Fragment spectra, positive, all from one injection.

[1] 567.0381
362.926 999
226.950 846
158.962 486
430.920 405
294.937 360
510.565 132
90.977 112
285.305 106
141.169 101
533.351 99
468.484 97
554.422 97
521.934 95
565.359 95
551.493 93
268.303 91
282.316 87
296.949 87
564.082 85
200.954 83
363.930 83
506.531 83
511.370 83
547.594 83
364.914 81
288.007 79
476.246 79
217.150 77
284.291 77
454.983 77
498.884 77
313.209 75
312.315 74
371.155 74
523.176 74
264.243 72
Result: Reads as inorganic or metal-containing ion. This scan alone may not settle the call. Retention 11.4 min.

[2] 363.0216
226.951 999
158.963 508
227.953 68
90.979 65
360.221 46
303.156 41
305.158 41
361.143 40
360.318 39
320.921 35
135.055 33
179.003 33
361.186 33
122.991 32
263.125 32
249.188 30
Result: Reads as inorganic or metal-containing ion. Retention 11.6 min.

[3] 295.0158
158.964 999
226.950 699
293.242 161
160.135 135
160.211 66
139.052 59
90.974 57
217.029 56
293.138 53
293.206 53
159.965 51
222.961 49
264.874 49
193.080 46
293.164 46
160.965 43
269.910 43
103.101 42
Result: Reads as inorganic or metal-containing ion. Retention 12.0 min.

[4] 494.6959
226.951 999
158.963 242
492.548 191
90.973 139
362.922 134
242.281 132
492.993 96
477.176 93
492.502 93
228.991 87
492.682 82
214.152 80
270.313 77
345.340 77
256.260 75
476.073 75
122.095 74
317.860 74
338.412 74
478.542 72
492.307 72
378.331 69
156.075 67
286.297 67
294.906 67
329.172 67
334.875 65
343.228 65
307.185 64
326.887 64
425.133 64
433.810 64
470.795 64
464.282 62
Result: Reads as inorganic or metal-containing ion. This scan alone may not settle the call. Retention 12.3 min.

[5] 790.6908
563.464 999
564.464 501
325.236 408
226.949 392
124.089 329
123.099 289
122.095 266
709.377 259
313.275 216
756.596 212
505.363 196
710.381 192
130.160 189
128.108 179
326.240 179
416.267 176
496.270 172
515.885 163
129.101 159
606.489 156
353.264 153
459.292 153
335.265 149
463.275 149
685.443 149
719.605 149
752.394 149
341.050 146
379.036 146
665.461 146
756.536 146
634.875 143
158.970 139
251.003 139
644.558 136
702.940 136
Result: Ion formula probably C49H92NO6+. Retention 12.4 min.

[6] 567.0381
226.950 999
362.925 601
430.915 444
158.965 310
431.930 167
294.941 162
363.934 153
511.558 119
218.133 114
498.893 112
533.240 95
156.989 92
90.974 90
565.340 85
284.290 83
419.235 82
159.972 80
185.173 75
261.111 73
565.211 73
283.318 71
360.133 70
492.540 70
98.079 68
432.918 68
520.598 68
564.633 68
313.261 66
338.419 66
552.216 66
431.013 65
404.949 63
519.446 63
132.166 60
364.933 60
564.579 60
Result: Reads as inorganic or metal-containing ion. This scan alone may not settle the call. Retention 12.5 min.

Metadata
Organism: Cyanobacteria
Mass spectrometer: maXis
Preparation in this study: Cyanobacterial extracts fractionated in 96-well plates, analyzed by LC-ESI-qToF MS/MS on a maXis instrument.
Method: LC-ESI-qToF MS/MS, maXis
Dataset: Cyanobacteria
